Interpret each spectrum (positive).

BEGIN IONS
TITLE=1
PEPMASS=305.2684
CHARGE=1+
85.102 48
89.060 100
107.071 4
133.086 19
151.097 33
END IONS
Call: Fragments: 151.097 C6H15O4+, 107.071 C4H11O3+, 85.102 C6H13+. Likely 2-[2-(2-undecoxyethoxy)ethoxy]ethanol, CCCCCCCCCCCOCCOCCOCCO or a close isomer (C17H36O4, [M+H]+). Estimated probability 0.70. Elutes at 10.5 min.
Structure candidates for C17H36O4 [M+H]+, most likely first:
2-[2-(2-undecoxyethoxy)ethoxy]ethanol, CCCCCCCCCCCOCCOCCOCCO (70%)
2-[2-[2-(8-methyldecoxy)ethoxy]ethoxy]ethanol, CCC(C)CCCCCCCOCCOCCOCCO (3%)
other (27%)

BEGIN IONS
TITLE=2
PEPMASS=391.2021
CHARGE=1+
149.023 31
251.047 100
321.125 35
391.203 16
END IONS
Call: Fragments: 321.125 C17H22O4P+, 251.047 C12H12O4P+. Ion C22H32O4P+, likely [M+H]+ of C22H31O4P; structure open. Class: Organic phosphoric acids and derivatives. Estimated probability 0.98. Elutes at 10.5 min.
Structure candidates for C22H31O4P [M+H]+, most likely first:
bis[4-(2-methylbutan-2-yl)phenyl] hydrogen phosphate, CCC(C)(C)c1ccc(OP(=O)(O)Oc2ccc(C(C)(C)CC)cc2)cc1 (11%)
other (89%)

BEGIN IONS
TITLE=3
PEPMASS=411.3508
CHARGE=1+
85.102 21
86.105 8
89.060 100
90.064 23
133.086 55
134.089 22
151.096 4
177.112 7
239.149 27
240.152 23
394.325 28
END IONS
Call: Tentatively 2-[2-[2-[2-(2-undecoxyethoxy)ethoxy]ethoxy]ethoxy]ethanol, CCCCCCCCCCCOCCOCCOCCOCCOCCO or a related isomer (C21H44O6, [M+NH4]+). The selected precursor is its M+1 isotope peak. Estimated probability 0.60. Elutes at 10.5 min.

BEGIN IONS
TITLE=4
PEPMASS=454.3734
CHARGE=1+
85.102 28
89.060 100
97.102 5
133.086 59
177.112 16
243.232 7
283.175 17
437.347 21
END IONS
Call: Fragment formulas: 437.347 C23H49O7+, 243.232 C15H31O2+, 177.112 C8H17O4+, 133.086 C6H13O3+, 89.060 C4H9O2+, 85.102 C6H13+. Tentatively CCCCCCCCCCCOCCOCCOCCOCCOCCOCCO or a related isomer (C23H48O7, [M+NH4]+). Class: Organooxygen compounds. Estimated probability 0.66. Elutes at 10.5 min.
Structure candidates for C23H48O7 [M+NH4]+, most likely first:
CCCCCCCCCCCOCCOCCOCCOCCOCCOCCO (66%)
other (34%)

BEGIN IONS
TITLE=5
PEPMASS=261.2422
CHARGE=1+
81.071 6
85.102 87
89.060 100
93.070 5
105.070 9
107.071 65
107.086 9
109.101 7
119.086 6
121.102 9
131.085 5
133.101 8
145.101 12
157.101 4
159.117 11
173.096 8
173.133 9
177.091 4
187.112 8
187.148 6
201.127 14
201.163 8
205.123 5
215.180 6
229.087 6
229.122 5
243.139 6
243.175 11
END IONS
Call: Assigned ions: 121.102 C9H13+, 107.086 C8H11+, 107.071 C4H11O3+, 85.102 C6H13+. Tentatively 2-(2-undecoxyethoxy)ethanol, CCCCCCCCCCCOCCOCCO or a related isomer (C15H32O3, [M+H]+). Estimated probability 0.50. Elutes at 10.5 min.
Structure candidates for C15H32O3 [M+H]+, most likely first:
2-(2-undecoxyethoxy)ethanol, CCCCCCCCCCCOCCOCCO (24%)
other (76%)

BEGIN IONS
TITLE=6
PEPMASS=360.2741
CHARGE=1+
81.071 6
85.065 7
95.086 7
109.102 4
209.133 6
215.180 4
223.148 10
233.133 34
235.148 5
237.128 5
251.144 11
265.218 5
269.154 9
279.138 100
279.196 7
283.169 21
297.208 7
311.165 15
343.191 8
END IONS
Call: The ion is C19H38NO5+. This scan alone may not settle the call. Some main peaks are unassigned, so the spectrum may be mixed. Elutes at 10.5 min.

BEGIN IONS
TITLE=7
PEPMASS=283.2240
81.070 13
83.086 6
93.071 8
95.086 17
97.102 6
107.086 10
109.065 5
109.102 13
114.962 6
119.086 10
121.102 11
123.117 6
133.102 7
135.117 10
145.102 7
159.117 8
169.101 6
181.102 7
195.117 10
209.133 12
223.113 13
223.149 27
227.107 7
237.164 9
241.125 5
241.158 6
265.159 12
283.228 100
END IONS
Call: Fragments with one fitting formula: 83.086 C6H11+, 81.070 C6H9+. Elutes at 10.5 min.

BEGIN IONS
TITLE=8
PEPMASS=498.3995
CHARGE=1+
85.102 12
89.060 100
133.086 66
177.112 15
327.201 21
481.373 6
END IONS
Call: Assigned ions: 133.086 C6H13O3+, 89.060 C4H9O2+. Tentatively CCCCCCCCCCCOCCOCCOCCOCCOCCOCCOCCO or a related isomer (C25H52O8, [M+NH4]+). Class: Organooxygen compounds. Estimated probability 0.55. Elutes at 10.6 min.
Structure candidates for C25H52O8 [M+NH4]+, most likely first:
CCCCCCCCCCCOCCOCCOCCOCCOCCOCCOCCO (55%)
other (45%)

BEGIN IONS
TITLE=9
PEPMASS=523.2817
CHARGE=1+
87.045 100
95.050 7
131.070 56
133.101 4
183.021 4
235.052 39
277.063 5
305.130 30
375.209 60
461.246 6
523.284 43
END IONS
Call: Tentative formulas, best first: C28H44O7P+ 0.58. Top candidate: [M+H]+ of C28H43O7P. Assuming C28H44O7P+: main product ions: 375.209 C22H32O3P+, 87.045 C4H7O2+. Elutes at 10.6 min.

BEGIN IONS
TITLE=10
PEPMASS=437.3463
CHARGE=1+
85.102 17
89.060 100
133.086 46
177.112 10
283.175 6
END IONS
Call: Fragment formulas: 177.112 C8H17O4+, 133.086 C6H13O3+, 89.060 C4H9O2+, 85.102 C6H13+. Tentatively CCCCCCCCCCCOCCOCCOCCOCCOCCOCCO or a related isomer (C23H48O7, [M+H]+). Class: Organooxygen compounds. Estimated probability 0.58. Elutes at 10.6 min.
Structure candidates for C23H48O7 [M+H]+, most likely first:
CCCCCCCCCCCOCCOCCOCCOCCOCCOCCO (58%)
other (42%)

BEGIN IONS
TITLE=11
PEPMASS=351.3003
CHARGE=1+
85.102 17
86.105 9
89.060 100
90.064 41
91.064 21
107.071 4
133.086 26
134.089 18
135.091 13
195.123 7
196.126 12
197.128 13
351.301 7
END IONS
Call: Fragments with one fitting formula: 133.086 C6H13O3+, 89.060 C4H9O2+, 85.102 C6H13+. Elutes at 10.6 min.

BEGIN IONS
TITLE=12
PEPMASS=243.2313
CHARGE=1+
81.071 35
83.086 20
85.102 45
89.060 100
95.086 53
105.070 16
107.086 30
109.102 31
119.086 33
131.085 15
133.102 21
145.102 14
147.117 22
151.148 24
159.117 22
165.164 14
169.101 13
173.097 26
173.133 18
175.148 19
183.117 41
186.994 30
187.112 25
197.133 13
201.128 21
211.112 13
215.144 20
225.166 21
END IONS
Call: Assigned ions: 109.102 C8H13+, 107.086 C8H11+, 95.086 C7H11+, 85.102 C6H13+, 83.086 C6H11+, 81.071 C6H9+. Ion C15H31O2+, likely [M+H]+ of C15H30O2; structure open. Elutes at 10.7 min.

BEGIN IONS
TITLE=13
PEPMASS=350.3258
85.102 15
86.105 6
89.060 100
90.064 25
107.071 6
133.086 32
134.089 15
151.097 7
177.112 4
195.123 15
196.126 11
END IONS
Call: Fragment formulas: 151.097 C6H15O4+, 107.071 C4H11O3+, 85.102 C6H13+. Ion C19H44NO4+, likely [M+NH4]+ of C19H40O4; structure open. Class: Organooxygen compounds. Estimated probability 0.85. Elutes at 10.7 min.
Structure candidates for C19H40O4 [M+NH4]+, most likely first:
2-[2-(2-tridecoxyethoxy)ethoxy]ethanol, CCCCCCCCCCCCCOCCOCCOCCO (45%)
other (55%)

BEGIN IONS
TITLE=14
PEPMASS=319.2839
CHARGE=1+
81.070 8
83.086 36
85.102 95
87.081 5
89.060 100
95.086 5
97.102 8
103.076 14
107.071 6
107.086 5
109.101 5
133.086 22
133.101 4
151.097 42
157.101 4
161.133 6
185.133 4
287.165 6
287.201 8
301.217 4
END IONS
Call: Peaks explained: 151.097 C6H15O4+, 103.076 C5H11O2+, 97.102 C7H13+, 85.102 C6H13+, 83.086 C6H11+, 81.070 C6H9+. Likely Triethylene Glycol Monododecyl Ether, CCCCCCCCCCCCOCCOCCOCCO or a close isomer (C18H38O4, [M+H]+). Class: Organooxygen compounds. Estimated probability 0.76. Elutes at 10.7 min.
Structure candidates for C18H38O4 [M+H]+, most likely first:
Triethylene Glycol Monododecyl Ether, CCCCCCCCCCCCOCCOCCOCCO (76%)
other (24%)

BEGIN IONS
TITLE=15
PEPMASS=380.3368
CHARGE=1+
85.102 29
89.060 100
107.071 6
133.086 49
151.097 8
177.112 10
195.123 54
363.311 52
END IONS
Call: Main product ions: 195.123 C8H19O5+, 151.097 C6H15O4+, 107.071 C4H11O3+, 85.102 C6H13+. Likely 3,6,9,12-Tetraoxatetracosan-1-ol, CCCCCCCCCCCCOCCOCCOCCOCCO or a close isomer (C20H42O5, [M+NH4]+). Estimated probability 0.83. Elutes at 10.7 min.
Structure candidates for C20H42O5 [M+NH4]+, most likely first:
3,6,9,12-Tetraoxatetracosan-1-ol, CCCCCCCCCCCCOCCOCCOCCOCCO (83%)
2-[2-[2-[2-(3-methylundecoxy)ethoxy]ethoxy]ethoxy]ethanol, CCCCCCCCC(C)CCOCCOCCOCCOCCO (6%)
other (11%)

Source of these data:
Source given for the study: environmental samples
Mass spectrometer: Q Exactive
Preparation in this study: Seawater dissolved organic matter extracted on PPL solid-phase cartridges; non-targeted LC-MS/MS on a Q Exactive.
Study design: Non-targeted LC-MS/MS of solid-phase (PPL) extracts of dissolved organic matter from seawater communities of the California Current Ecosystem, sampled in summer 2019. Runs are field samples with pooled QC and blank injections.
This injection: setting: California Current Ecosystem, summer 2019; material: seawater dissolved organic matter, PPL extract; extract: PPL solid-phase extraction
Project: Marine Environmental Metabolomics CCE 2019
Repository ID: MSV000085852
